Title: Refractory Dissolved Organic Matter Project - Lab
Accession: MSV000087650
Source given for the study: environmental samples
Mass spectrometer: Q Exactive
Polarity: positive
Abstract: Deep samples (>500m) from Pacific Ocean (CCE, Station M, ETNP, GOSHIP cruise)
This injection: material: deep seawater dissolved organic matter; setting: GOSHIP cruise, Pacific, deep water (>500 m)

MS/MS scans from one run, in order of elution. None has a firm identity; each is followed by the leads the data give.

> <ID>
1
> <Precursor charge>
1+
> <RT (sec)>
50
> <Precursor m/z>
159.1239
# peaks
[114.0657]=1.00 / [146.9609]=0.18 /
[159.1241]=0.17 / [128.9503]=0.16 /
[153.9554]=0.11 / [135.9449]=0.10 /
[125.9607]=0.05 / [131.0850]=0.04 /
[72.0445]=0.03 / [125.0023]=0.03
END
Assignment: Neutral losses: C2H7N to 114.0657. Low-mass fragments fit 114.0657 C4H8N3O+.

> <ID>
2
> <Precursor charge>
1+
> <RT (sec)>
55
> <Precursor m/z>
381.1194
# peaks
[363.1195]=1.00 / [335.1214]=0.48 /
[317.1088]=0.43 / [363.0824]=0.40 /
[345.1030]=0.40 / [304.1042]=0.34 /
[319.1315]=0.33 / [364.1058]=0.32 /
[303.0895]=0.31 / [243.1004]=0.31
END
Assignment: No annotation.

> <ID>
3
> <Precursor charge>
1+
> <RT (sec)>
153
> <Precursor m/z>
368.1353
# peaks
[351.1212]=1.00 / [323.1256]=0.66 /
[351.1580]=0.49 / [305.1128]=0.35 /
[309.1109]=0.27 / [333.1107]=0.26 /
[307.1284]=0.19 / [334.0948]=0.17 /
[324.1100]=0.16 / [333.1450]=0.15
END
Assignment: Likely metal adduct ion. Confidence 0.70.
